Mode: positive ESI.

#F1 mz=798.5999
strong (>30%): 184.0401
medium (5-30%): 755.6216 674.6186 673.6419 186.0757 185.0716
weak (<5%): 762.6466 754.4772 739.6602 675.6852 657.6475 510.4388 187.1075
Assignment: Ion formula probably C45H85NO8P+. It comes off at 20.1 min.
Fragment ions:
186.0757 C8H12NO4+
184.0401 C11H6NO2+

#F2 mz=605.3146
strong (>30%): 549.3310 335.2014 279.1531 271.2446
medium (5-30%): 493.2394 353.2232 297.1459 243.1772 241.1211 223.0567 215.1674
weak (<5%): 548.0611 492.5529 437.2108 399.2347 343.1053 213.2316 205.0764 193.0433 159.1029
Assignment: The ion is C33H51O6P2+. A better scan would help confirm this. It comes off at 20.5 min.

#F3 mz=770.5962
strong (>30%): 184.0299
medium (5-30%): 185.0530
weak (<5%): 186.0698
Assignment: Ion formula probably C44H83NO7P+. What was isolated is the M+2 isotope of that ion. It comes off at 20.1 min.

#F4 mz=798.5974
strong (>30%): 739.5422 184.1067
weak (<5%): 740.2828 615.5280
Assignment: Ion formula probably C45H85NO8P+. A better scan would help confirm this. Much of the strong signal is not assigned to this ion. It comes off at 20.5 min.

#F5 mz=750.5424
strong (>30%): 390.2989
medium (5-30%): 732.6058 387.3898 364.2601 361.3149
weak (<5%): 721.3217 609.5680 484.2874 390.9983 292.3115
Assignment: Ion formula probably C43H77NO7P+. It comes off at 20.3 min.

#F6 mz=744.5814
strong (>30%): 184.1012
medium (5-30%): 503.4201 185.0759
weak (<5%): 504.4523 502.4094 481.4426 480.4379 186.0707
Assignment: Ion formula probably C42H81NO7P+. What was isolated is the M+2 isotope of that ion. Confidence 0.58. It comes off at 19.9 min.

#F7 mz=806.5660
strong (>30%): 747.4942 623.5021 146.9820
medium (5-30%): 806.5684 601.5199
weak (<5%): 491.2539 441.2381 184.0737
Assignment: Likely the lipid PC 36:3 (C44H82NO8P, [M+Na]+). Confidence 0.83. It comes off at 19.5 min.
Fragment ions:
806.5684 precursor
747.4942 C41H73NaO8P+ (loss of C3H9N)
601.5199 C39H69O4+
146.9820 C2H5NaO4P+

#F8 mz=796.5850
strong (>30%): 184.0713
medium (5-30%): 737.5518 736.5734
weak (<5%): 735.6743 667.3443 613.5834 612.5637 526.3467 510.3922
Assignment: Ion formula probably C45H83NO8P+. It comes off at 19.7 min.

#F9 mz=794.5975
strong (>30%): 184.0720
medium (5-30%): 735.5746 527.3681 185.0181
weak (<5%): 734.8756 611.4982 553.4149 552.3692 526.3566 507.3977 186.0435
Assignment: Ion formula probably C46H83NO7P+. What was isolated is the M+2 isotope of that ion. It comes off at 19.8 min.

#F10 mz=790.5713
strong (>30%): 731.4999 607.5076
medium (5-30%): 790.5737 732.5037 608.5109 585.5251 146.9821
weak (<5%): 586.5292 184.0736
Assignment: C44H82NNaO7P+; most likely C44H82NO7P as [M+Na]+. No structure assigned. Class: Glycerophospholipids. Confidence 0.74. It comes off at 19.9 min.
Fragment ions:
790.5737 precursor
731.4999 C41H73NaO7P+ (loss of C3H9N)
585.5251 C39H69O3+
146.9821 C2H5NaO4P+

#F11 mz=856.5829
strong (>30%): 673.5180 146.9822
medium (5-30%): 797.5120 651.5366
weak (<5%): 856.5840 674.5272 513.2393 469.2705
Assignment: Tentatively the lipid PC 40:6 (C48H84NO8P, [M+Na]+). Confidence 0.61. It comes off at 20.2 min.
Fragment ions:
856.5840 precursor
797.5120 C45H75NaO8P+ (loss of C3H9N)
651.5366 C43H71O4+
513.2393 C27H39NaO6P+
146.9822 C2H5NaO4P+

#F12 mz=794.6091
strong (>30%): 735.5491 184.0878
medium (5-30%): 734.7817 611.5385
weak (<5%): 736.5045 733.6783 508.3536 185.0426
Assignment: Ion formula probably C46H85NO7P+. Class: Glycerophospholipids. A better scan would help confirm this. Confidence 0.79. It comes off at 20.0 min.
Fragment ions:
611.5385 C41H71O3+

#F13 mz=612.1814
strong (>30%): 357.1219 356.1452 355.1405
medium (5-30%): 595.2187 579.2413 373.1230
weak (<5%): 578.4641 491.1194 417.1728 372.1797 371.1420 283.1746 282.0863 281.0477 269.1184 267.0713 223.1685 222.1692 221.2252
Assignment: Likely siloxane background ion. A better scan would help confirm this. Confidence 0.91. It comes off at 20.5 min.

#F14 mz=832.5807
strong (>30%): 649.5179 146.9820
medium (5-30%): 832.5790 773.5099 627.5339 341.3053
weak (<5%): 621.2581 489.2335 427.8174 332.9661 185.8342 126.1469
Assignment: Tentatively the lipid PC 38:4 (C46H84NO8P, [M+Na]+). Confidence 0.50. It comes off at 20.7 min.
Fragment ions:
832.5790 precursor
773.5099 C43H75NaO8P+ (loss of C3H9N)
341.3053 C21H41O3+
146.9820 C2H5NaO4P+

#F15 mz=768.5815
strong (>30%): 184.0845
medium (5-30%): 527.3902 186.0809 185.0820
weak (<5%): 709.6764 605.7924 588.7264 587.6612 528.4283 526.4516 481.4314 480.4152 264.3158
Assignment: Ion formula probably C44H81NO7P+. What was isolated is the M+2 isotope of that ion. It comes off at 19.8 min.

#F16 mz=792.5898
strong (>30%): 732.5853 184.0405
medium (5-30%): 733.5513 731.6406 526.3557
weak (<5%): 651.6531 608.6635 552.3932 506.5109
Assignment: Ion formula probably C46H83NO7P+. Confidence 0.67. It comes off at 19.9 min.
Fragment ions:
733.5513 C44H78O6P+ (loss of C2H5NO)
732.5853 C45H81O5P+•
184.0405 C11H6NO2+

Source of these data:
Organism: Homo sapiens
Acquired on: LTQ Velos ETD
Material: blood plasma
Clinical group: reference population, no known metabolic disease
Method: LC-MS/MS lipidomics positive mode
Dataset: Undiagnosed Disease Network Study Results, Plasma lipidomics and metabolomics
